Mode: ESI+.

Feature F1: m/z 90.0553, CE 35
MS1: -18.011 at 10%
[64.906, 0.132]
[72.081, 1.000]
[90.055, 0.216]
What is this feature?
The ion is C3H8NO2+. A better scan would help confirm this. Some main peaks are unassigned, so the spectrum may be mixed. Retention time: 3.7 min.

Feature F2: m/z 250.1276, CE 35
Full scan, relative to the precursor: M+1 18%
[63.953, 0.126]
[88.076, 1.000] C4H10NO+
[104.071, 0.223] C4H10NO2+
[104.108, 0.189] C5H14NO+
[114.067, 0.375]
[129.046, 0.221]
[155.071, 0.275] C8H11O3+ loss of C2H9NO3
[173.081, 0.445] C8H13O4+ loss of C2H7NO2
[217.107, 0.434]
Which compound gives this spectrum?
Likely formula C10H19NO6 ([M+H]+, ion C10H20NO6+). A better scan would help confirm this. Retention time: 3.8 min.
Structure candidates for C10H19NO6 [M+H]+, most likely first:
  2-(hydroxymethyl)-6-morpholin-4-yloxane-3,4,5-triol, OCC1OC(N2CCOCC2)C(O)C(O)C1O, p=0.07
  N-[3,4,5-trihydroxy-6-(hydroxymethyl)oxan-2-yl]butanamide, CCCC(=O)NC1OC(CO)C(O)C(O)C1O, p=0.03
  other, p=0.90

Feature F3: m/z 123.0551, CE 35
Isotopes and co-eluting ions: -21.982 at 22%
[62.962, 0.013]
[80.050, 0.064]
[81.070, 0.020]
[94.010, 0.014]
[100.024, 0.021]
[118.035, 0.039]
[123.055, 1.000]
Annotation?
The ion is C6H7N2O+. A better scan would help confirm this. Retention time: 4.0 min.

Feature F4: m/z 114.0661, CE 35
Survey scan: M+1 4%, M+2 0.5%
[72.045, 0.014] C3H6NO+ loss of CH2N2
[86.072, 0.113] C3H8N3+ loss of CO
[104.082, 0.007]
[114.066, 1.000] C4H8N3O+ (precursor)
Identity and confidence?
Likely Creatinine, CN1CC(=O)NC1=N or a close isomer (C4H7N3O, [M+H]+). Retention time: 4.1 min.
Structure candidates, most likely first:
  Creatinine, CN1CC(=O)NC1=N as [M+H]+, p=0.36
  Creatine, CN(CC(=O)O)C(=N)N as [M+H-H2O]+, p=0.05
  other, p=0.59

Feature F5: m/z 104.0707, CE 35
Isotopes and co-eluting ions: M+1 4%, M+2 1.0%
[57.034, 0.131] C3H5O+ loss of CH5NO
[58.066, 0.056] C3H8N+ loss of CH2O2
[75.045, 0.040] C3H7O2+ loss of CH3N
[86.039, 0.021]
[86.061, 1.000] C4H8NO+ loss of H2O
[104.071, 0.564] C4H10NO2+ (precursor)
Which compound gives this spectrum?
[M+H]+ of C4H9NO2; a weak lead is 3-aminoisobutanoic acid, CC(CN)C(=O)O or something close to it. Retention time: 4.1 min.
Structure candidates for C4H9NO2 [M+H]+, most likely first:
  3-aminoisobutanoic acid, CC(CN)C(=O)O, p=0.40
  other, p=0.60

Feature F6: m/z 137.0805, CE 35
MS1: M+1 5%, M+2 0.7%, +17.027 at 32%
[71.050, 1.000] C4H7O+ loss of CH6O3
[83.050, 0.311] C5H7O+ loss of 3 H2O
[89.060, 0.082] C4H9O2+ loss of CH4O2
[101.060, 0.100] C5H9O2+ loss of 2 H2O
[110.035, 0.012]
[119.036, 0.018]
[119.070, 0.364] C5H11O3+ loss of H2O
[137.081, 0.036] C5H13O4+ (precursor)
Identity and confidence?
Likely Pentaerythritol, OCC(CO)(CO)CO (C5H12O4, [M+H]+). Class: Organooxygen compounds. Retention time: 4.2 min.
Structure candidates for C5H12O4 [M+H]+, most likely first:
  Pentaerythritol, OCC(CO)(CO)CO, p=0.73
  2-Methylerythritol, CC(O)(CO)C(O)CO, p=0.04
  other, p=0.23

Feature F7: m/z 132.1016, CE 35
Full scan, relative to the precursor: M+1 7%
[72.045, 0.034]
[86.097, 1.000] C5H12N+ loss of CH2O2
[86.118, 0.020]
[90.055, 0.035]
[114.055, 0.045]
[132.102, 0.063] C6H14NO2+ (precursor)
Identity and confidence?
Likely formula C6H13NO2 ([M+H]+, ion C6H14NO2+). Class: Carboxylic acids and derivatives. Retention time: 4.2 min.
Structure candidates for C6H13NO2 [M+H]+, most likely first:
  Isoleucine, CCC(C)C(N)C(=O)O, p=0.27
  Leucine, CC(C)CC(N)C(=O)O, p=0.05
  3-aminopentan-3-yl formate, CCC(N)(CC)OC=O, p=0.04
  other, p=0.64

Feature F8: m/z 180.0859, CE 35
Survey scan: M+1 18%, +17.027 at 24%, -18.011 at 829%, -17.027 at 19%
[57.070, 0.256] C4H9+
[85.029, 1.000] C4H5O2+ loss of C2H9NO3
[89.060, 0.311] C4H9O2+ loss of C2H5NO3
[97.029, 0.627] C5H5O2+ loss of CH9NO3
[105.034, 0.706]
[127.039, 0.397] C6H7O3+ loss of 2 H2O + NH3
Which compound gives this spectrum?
Best ion formula, uncertain: C6H14NO5+. Retention time: 4.3 min.

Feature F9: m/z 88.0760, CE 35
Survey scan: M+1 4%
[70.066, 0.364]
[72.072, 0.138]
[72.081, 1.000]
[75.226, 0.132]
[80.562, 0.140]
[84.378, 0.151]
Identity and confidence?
Best ion formula, uncertain: C4H10NO+. Retention time: 4.3 min.

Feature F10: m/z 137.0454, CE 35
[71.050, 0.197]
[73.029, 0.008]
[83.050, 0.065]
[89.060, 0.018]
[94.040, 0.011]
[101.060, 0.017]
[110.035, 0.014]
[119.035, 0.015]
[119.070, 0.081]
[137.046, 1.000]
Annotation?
The ion is C5H5N4O+. The spectrum may be mixed. Retention time: 4.4 min.

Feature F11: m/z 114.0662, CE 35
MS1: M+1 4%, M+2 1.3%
[72.045, 0.018] C3H6NO+ loss of CH2N2
[86.072, 0.109] C3H8N3+ loss of CO
[104.082, 0.011]
[114.066, 1.000] C4H8N3O+ (precursor)
Identity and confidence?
Likely Creatinine, CN1CC(=O)NC1=N (C4H7N3O, [M+H]+). Retention time: 4.4 min.
Structure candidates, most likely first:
  Creatinine, CN1CC(=O)NC1=N as [M+H]+, p=0.71
  Creatine, CN(CC(=O)O)C(=N)N as [M+H-H2O]+, p=0.05
  other, p=0.24

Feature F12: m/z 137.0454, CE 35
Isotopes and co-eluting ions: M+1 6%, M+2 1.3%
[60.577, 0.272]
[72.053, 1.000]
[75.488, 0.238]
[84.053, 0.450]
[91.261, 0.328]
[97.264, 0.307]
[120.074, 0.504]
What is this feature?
The ion is C5H5N4O+. A better scan would help confirm this. Some main peaks are unassigned, so the spectrum may be mixed. Retention time: 4.4 min.

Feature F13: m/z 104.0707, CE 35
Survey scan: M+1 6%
[57.034, 0.148] C3H5O+ loss of CH5NO
[58.066, 0.056] C3H8N+ loss of CH2O2
[58.960, 0.030]
[62.064, 0.029]
[75.045, 0.038]
[86.060, 1.000] C4H8NO+ loss of H2O
[104.071, 0.801] C4H10NO2+ (precursor)
Identity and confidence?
[M+H]+ of C4H9NO2; a weak lead is 3-aminoisobutanoic acid, CC(CN)C(=O)O or something close to it. Retention time: 4.5 min.
Structure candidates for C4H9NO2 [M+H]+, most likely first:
  3-aminoisobutanoic acid, CC(CN)C(=O)O, p=0.40
  other, p=0.60

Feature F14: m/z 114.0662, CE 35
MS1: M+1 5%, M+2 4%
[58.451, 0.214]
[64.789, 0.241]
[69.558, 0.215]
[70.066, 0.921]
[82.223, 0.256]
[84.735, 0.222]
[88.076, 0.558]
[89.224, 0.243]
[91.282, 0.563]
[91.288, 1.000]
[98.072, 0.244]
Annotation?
Best ion formula, uncertain: C4H8N3O+. A better scan would help confirm this. Some main peaks are unassigned, so the spectrum may be mixed. Retention time: 4.6 min.

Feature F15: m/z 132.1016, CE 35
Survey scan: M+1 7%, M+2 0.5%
[69.070, 0.017]
[86.076, 0.021]
[86.097, 1.000] C5H12N+ loss of CH2O2
[86.120, 0.012]
[132.102, 0.044] C6H14NO2+ (precursor)
What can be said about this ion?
Likely formula C6H13NO2 ([M+H]+, ion C6H14NO2+). Class: Carboxylic acids and derivatives. Retention time: 4.6 min.
Structure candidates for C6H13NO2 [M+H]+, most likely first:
  Leucine, CC(C)CC(N)C(=O)O, p=0.32
  Norleucine, CCCCC(N)C(=O)O, p=0.15
  Isoleucine, CCC(C)C(N)C(=O)O, p=0.04
  other, p=0.49

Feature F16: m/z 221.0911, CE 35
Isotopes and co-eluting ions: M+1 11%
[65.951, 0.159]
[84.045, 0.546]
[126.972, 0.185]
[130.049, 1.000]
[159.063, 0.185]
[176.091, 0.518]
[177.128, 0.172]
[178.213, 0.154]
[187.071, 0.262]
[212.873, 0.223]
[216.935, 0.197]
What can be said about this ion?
Best ion formula, uncertain: C11H13N2O3+. A better scan would help confirm this. Some main peaks are unassigned, so the spectrum may be mixed. Retention time: 4.6 min.

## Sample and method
Sample origin: Mus musculus
Mass spectrometer: Thermo Q Exactive Orbitrap
Sample: material: maternal serum; time: embryonic day 18; treatment: 13C-glucose infusion of dam for 3 hours; genotype: Akita diabetic dam; health: diabetic pregnancy (hyperglycemic)
Data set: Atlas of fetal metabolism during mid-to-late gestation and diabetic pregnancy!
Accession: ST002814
